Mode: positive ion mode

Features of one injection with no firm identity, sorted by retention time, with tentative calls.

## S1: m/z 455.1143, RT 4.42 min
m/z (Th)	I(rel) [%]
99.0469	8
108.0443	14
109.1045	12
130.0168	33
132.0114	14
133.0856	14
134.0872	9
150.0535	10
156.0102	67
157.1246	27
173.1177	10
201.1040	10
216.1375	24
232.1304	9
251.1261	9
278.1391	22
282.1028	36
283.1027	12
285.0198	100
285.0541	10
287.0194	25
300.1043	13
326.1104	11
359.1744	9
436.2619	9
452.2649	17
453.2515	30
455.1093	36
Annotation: Ion C19H24ClN4O5S+, likely [M+H]+ of C19H23ClN4O5S; structure open. This scan alone may not settle the call. Confidence 0.75.
Assigned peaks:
- 108.0443 C6H6NO+
- 130.0168 C4H5ClN3+
- 132.0114 C4H6NO2S+
- 156.0102 C6H6NO2S+
- 201.1040 C11H18ClO+
- 216.1375 C14H18NO+
- 278.1391 C15H20NO4+
- 285.0198 C10H10ClN4O2S+
- 287.0194 C6H12ClN4O5S+
- 300.1043 C17H18NO2S+
- 326.1104 C17H23ClO2S+•
- 455.1093 C19H24ClN4O5S+ (precursor)
Ranked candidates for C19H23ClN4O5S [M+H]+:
- 13% O=C(O)CCCCCCCC(=O)Nc1ccc(S(=O)(=O)Nc2ccc(Cl)nn2)cc1 (in silico)
- 87% other

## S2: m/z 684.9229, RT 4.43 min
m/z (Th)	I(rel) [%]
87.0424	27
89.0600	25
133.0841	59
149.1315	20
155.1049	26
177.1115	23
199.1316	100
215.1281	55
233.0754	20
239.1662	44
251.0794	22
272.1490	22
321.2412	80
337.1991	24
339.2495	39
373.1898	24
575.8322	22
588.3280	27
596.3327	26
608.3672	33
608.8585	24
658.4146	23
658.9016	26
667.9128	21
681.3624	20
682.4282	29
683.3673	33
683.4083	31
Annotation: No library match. Formula: undetermined. Fragments with one fitting formula: 149.1315 C11H17+, 89.0600 C4H9O2+. Possible markers: 89.0600 (polyethylene glycol unit).

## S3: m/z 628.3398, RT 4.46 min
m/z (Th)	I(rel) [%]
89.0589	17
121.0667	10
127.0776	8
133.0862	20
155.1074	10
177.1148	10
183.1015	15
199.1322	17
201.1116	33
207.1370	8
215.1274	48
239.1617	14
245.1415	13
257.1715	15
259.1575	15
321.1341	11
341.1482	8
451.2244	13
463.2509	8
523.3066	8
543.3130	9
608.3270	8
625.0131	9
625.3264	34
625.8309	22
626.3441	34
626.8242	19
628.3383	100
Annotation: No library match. Formula: undetermined. Fragments with one fitting formula: 133.0862 C6H13O3+, 89.0589 C4H9O2+. Possible markers: 133.0862 (polyethylene glycol unit), 89.0589 (polyethylene glycol unit).

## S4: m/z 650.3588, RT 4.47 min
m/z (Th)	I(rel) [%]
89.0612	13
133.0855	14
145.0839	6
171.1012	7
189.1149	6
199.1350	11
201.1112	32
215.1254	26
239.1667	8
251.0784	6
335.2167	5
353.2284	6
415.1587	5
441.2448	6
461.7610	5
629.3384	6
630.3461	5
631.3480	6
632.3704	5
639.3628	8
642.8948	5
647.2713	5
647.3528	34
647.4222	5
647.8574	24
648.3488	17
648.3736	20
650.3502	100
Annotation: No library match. Formula: undetermined. Fragments with one fitting formula: 171.1012 C9H15O3+, 133.0855 C6H13O3+. Possible markers: 133.0855 (polyethylene glycol unit).

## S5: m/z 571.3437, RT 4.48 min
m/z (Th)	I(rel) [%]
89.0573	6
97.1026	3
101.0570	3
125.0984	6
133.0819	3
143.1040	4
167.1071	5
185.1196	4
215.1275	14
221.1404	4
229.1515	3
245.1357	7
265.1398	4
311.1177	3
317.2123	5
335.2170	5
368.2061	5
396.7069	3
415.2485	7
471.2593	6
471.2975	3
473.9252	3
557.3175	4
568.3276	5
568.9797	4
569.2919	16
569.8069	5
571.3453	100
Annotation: Ion formula probably C26H47N6O8+. This spectrum alone may not be enough to confirm it. Confidence 0.75.
Assigned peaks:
- 167.1071 C10H15O2+
- 185.1196 C13H15N+•
- 221.1404 C13H19NO2+•
- 245.1357 C8H17N6O3+
- 317.2123 C23H27N+•
- 368.2061 C19H30NO6+
- 471.2593 C25H35N4O5+
- 571.3453 C26H47N6O8+ (precursor)
Ranked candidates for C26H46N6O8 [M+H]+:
- 35% CC(=O)NCCCCC(NC(=O)C(CCCCNC(C)=O)NC(=O)C(CCCCNC(C)=O)NC(C)=O)C(=O)O
- 4% 2,6-bis(2,6-diacetamidohexanoylamino)hexanoic acid, CC(=O)NCCCCC(NC(C)=O)C(=O)NCCCCC(NC(=O)C(CCCCNC(C)=O)NC(C)=O)C(=O)O
- 61% other

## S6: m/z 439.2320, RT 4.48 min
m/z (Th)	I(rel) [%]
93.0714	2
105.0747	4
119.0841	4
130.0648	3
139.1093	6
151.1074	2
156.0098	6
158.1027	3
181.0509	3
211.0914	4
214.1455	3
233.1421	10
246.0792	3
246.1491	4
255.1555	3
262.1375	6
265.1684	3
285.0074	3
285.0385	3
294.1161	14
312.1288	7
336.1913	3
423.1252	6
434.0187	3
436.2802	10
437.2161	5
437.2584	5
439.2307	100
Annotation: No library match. Formula: undetermined. Fragments with one fitting formula: 151.1074 C5H15N2O3+, 130.0648 C9H8N+. Possible markers: 130.0648 (indole methylene).

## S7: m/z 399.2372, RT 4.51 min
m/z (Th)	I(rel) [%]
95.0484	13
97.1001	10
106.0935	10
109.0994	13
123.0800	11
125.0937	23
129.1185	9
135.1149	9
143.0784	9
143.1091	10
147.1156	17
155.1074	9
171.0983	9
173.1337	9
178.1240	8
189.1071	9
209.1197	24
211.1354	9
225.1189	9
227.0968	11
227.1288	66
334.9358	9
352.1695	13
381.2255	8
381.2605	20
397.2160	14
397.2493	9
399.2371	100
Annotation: Ion formula probably C21H35O7+.

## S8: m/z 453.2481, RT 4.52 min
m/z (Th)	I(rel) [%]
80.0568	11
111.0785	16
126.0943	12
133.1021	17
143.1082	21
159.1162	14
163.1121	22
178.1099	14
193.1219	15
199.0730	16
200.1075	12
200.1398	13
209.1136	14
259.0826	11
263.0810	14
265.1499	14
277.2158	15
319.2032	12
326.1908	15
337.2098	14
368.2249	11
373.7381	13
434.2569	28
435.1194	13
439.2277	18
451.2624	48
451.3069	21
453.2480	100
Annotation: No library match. Formula: undetermined. Mass differences fit C6H8O6 to 277.2158. Fragments with one fitting formula: 159.1162 C12H15+.

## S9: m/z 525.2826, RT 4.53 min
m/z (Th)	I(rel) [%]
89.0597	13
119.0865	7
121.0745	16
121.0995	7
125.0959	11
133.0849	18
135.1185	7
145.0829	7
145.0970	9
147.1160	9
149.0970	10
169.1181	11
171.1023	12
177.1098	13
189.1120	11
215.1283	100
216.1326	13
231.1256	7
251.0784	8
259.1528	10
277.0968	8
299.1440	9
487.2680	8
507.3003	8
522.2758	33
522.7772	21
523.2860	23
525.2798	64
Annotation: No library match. Formula: undetermined. Fragments with one fitting formula: 147.1160 C11H15+, 145.0970 C6H13N2O2+, 125.0959 C8H13O+, 89.0597 C4H9O2+.

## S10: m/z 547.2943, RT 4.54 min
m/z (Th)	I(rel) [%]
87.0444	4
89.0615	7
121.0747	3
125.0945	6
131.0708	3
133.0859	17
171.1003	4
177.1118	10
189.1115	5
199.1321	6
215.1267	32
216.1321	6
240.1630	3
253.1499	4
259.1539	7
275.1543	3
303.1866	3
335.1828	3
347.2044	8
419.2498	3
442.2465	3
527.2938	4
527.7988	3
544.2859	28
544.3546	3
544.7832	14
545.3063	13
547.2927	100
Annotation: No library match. Formula: undetermined. Fragments with one fitting formula: 133.0859 C6H13O3+, 87.0444 C4H7O2+. Possible markers: 133.0859 (polyethylene glycol unit).

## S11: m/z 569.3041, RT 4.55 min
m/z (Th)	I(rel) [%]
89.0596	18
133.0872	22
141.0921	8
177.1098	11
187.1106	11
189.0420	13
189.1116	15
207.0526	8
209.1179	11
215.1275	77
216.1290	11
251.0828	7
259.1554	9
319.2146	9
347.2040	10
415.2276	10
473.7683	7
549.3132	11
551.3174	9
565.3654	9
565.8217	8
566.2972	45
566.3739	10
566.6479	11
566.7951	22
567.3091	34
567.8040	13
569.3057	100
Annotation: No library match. Formula: undetermined. Fragments with one fitting formula: 89.0596 C4H9O2+. Possible markers: 89.0596 (polyethylene glycol unit).

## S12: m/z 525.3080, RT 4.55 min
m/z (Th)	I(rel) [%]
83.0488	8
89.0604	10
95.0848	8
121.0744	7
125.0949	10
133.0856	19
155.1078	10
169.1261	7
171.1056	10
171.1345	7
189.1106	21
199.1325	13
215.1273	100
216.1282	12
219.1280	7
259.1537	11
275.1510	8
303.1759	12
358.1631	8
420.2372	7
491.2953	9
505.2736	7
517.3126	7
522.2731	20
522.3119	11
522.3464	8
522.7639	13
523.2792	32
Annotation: Ion formula probably C28H45O9+. This scan alone may not settle the call. Confidence 0.75.
Assigned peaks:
- 83.0488 C5H7O+
- 89.0604 C4H9O2+
- 95.0848 C7H11+
- 125.0949 C8H13O+
- 133.0856 C6H13O3+
- 189.1106 C9H17O4+
- 199.1325 C11H19O3+
- 215.1273 C11H19O4+
- 259.1537 C13H23O5+

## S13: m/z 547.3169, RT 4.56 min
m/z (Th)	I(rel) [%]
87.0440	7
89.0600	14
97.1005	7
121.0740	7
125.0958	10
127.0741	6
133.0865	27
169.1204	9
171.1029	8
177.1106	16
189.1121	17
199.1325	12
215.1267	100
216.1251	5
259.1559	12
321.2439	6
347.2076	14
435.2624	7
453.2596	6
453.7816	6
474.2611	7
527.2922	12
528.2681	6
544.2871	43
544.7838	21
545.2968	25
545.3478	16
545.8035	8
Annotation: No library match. Formula: undetermined. Fragments with one fitting formula: 125.0958 C8H13O+, 97.1005 C7H13+, 89.0600 C4H9O2+, 87.0440 C4H7O2+.

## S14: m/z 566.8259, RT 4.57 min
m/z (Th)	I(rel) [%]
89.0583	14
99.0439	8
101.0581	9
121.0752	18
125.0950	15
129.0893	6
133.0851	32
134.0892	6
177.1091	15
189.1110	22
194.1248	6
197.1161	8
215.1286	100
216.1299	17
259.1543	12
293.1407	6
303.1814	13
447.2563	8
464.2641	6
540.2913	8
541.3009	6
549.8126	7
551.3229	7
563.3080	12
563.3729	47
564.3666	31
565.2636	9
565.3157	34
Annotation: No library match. Formula: undetermined. Fragments with one fitting formula: 121.0752 C7H9N2+, 99.0439 C5H7O2+.

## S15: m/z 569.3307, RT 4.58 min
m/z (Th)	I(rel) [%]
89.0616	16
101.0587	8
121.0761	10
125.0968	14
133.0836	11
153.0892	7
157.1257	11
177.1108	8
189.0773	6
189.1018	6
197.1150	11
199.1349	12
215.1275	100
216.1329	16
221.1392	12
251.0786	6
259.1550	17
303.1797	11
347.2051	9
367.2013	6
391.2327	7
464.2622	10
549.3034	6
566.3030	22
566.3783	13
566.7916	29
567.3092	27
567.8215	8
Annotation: Ion formula probably C30H49O10+. This scan alone may not settle the call.

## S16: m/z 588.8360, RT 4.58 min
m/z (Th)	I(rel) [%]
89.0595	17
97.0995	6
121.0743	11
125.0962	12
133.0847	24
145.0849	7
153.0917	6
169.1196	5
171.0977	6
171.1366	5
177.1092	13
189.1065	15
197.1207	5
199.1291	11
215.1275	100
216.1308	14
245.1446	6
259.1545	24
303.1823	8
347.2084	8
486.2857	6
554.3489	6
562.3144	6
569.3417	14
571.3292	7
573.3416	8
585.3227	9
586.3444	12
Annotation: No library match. Formula: undetermined. Fragments with one fitting formula: 125.0962 C8H13O+, 89.0595 C4H9O2+. Possible markers: 89.0595 (polyethylene glycol unit).

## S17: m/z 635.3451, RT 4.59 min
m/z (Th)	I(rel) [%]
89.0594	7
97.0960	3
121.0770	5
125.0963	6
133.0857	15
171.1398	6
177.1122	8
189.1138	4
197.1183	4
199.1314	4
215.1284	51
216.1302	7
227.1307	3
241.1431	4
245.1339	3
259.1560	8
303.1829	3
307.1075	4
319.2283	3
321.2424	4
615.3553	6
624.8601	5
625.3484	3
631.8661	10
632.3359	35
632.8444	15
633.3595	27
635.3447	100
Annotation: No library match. Formula: undetermined. Fragments with one fitting formula: 133.0857 C6H13O3+, 125.0963 C8H13O+, 89.0594 C4H9O2+. Possible markers: 133.0857 (polyethylene glycol unit).

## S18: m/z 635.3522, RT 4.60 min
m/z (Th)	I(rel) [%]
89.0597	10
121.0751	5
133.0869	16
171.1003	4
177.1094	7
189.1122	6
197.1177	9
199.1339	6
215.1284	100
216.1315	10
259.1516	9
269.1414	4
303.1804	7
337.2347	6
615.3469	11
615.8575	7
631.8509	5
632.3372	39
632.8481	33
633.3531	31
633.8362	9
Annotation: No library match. Formula: undetermined. Mass differences fit HF to 615.3469. Fragments with one fitting formula: 121.0751 C7H9N2+, 89.0597 C4H9O2+.

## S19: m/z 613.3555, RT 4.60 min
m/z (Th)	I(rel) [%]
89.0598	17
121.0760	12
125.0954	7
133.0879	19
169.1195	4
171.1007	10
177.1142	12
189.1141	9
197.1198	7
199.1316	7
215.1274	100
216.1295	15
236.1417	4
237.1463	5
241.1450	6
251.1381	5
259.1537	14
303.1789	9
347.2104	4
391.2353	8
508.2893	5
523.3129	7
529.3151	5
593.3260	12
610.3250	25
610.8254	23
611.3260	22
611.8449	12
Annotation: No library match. Formula: undetermined. Fragments with one fitting formula: 121.0760 C7H9N2+, 89.0598 C4H9O2+. Possible markers: 89.0598 (polyethylene glycol unit).
